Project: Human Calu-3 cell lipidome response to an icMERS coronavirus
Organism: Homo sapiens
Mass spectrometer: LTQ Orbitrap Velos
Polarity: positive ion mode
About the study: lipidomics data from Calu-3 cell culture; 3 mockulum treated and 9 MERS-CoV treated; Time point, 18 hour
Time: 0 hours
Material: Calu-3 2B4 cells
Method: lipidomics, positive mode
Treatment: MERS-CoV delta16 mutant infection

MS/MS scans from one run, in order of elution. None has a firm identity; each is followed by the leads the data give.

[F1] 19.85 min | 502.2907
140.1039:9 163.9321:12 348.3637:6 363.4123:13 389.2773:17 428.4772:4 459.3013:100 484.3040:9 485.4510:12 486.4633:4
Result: The ion is C23H46NNaO7P+. This scan alone may not settle the call. Much of the strong signal is not assigned to this ion.

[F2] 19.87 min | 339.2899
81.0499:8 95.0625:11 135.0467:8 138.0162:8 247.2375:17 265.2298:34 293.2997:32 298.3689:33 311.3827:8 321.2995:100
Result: The ion is C21H39O3+. This scan alone may not settle the call. Much of the strong signal is not assigned to this ion.

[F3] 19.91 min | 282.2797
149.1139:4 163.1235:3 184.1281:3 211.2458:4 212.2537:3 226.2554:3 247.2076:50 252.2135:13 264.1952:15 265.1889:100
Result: The ion is C18H36NO+. This scan alone may not settle the call. Much of the strong signal is not assigned to this ion.

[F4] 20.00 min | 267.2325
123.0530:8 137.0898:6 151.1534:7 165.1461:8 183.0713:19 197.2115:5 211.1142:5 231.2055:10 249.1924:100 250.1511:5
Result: The ion is C17H31O2+. This scan alone may not settle the call. Much of the strong signal is not assigned to this ion.

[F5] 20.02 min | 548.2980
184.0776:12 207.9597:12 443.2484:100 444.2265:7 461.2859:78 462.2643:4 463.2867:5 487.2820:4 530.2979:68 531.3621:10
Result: Ion formula probably C24H48NNaO9P+. This scan alone may not settle the call.

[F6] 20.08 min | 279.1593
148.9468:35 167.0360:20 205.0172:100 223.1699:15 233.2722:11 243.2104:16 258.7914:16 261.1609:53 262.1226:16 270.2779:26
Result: Ion formula probably C16H23O4+. Much of the strong signal is not assigned to this ion.

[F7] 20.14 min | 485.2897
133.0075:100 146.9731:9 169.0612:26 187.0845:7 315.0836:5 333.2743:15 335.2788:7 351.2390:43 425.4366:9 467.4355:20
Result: The ion is C29H41O6+. This scan alone may not settle the call. Much of the strong signal is not assigned to this ion.

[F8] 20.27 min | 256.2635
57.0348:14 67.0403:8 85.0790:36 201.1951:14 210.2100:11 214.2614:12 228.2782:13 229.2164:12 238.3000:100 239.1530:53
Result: Ion formula probably C16H34NO+.

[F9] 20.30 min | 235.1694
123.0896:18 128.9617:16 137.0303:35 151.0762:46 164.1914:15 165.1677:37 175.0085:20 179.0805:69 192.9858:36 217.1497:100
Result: Ion formula probably C15H23O2+. Much of the strong signal is not assigned to this ion.

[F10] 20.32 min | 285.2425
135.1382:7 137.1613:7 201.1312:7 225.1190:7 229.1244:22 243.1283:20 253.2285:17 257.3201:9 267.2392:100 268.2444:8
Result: Ion formula probably C17H33O3+. This scan alone may not settle the call. Much of the strong signal is not assigned to this ion.

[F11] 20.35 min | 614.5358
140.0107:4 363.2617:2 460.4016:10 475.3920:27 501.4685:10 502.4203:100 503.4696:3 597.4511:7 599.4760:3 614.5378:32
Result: Reads as inorganic or metal-containing ion. This scan alone may not settle the call.

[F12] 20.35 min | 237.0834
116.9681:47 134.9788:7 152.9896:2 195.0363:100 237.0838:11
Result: Reads as calcium adduct ion (CaC8H21O3S+).

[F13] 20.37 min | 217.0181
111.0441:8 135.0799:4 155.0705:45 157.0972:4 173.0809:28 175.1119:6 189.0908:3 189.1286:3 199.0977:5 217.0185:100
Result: Small ions: 111.0441 C6H7O2+. No confident formula. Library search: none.

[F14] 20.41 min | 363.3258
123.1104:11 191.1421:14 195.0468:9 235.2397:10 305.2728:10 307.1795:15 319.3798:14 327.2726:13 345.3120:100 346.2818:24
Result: Ion formula probably C24H43O2+. This scan alone may not settle the call.

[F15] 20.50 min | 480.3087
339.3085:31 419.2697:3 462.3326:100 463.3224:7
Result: Ion formula probably C23H47NO7P+. This scan alone may not settle the call. Much of the strong signal is not assigned to this ion.

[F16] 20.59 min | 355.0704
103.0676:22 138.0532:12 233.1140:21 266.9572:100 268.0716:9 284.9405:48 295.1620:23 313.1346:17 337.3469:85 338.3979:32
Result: Reads as siloxane background ion. This scan alone may not settle the call.

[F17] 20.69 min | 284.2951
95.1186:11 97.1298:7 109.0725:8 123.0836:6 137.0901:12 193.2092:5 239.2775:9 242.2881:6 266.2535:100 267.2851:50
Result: Ion formula probably C18H38NO+. Much of the strong signal is not assigned to this ion.

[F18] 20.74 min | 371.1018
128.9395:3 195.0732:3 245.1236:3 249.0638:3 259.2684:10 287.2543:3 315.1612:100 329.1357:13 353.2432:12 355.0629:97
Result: Reads as siloxane background ion. This scan alone may not settle the call.

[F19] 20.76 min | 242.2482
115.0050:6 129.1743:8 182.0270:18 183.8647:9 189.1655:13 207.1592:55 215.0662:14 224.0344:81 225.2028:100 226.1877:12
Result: Ion formula probably C15H32NO+. This scan alone may not settle the call. Much of the strong signal is not assigned to this ion.

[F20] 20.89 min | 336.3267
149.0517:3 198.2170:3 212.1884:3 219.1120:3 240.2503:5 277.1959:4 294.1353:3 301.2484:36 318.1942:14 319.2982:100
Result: Ion formula probably C22H42NO+.

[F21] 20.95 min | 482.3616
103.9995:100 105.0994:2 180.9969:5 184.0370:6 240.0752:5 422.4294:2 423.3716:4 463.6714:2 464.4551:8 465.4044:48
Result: The ion is C24H53NO6P+. This scan alone may not settle the call.

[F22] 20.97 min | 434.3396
98.9839:3[H4O4P+] 124.9999:13[C2H6O4P+] 128.9534:1 184.0735:14[C5H15NO4P+] 210.9504:1 434.3398:100[precursor]
Result: Likely formula C23H48NO4P ([M+H]+, ion C23H49NO4P+). Likely class: Organonitrogen compounds.
Candidates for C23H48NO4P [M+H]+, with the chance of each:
- oleylphosphocholine, CCCCCCCCC=CCCCCCCCCOP(=O)([O-])OCC[N+](C)(C)C, p=0.30
- none of these, p=0.70

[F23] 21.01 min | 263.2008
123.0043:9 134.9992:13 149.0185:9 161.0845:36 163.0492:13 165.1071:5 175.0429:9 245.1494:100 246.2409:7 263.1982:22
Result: The ion is C17H27O2+. This scan alone may not settle the call. Much of the strong signal is not assigned to this ion.

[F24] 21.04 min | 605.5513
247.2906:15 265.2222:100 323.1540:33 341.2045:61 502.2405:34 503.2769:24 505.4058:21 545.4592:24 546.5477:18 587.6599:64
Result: Ion formula probably C39H73O4+.

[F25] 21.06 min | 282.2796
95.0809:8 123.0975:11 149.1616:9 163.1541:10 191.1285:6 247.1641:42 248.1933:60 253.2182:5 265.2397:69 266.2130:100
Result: Ion formula probably C18H36NO+. Much of the strong signal is not assigned to this ion.

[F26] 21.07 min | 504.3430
104.1069:27[C5H14NO+] 445.2694:100[C21H43NaO6P+ (loss of C3H9N)] 504.3433:11[precursor]
Result: Tentatively the lipid LPC O-16:0 (C24H52NO6P, [M+Na]+).

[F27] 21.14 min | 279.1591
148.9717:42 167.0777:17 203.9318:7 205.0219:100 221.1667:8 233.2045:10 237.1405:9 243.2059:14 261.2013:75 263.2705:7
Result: The ion is C16H23O4+. This scan alone may not settle the call. Much of the strong signal is not assigned to this ion.

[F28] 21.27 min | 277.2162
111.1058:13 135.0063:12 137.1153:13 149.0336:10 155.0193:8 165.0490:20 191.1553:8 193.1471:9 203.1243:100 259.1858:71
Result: The ion is C18H29O2+. This scan alone may not settle the call. Much of the strong signal is not assigned to this ion.

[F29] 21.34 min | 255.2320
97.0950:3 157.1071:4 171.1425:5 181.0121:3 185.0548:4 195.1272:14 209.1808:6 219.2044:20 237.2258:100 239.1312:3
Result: Ion formula probably C16H31O2+. Much of the strong signal is not assigned to this ion.

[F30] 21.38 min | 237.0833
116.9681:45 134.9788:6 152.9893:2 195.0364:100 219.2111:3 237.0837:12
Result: Reads as calcium adduct ion (CaC8H21O3S+).

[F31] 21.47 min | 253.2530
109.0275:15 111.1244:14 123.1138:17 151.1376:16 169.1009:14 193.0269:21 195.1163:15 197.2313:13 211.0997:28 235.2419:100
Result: Ion formula probably C17H33O+. Much of the strong signal is not assigned to this ion.

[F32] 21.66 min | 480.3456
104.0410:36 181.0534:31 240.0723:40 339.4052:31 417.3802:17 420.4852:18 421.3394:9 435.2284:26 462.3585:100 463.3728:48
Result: The ion is C24H51NO6P+. This scan alone may not settle the call.

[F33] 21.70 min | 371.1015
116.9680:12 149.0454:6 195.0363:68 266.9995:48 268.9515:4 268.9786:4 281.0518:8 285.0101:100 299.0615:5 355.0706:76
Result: Reads as siloxane background ion.

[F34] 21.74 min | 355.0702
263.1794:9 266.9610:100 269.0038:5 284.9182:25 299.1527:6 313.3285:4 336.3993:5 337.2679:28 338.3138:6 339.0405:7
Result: Reads as siloxane background ion. This scan alone may not settle the call.
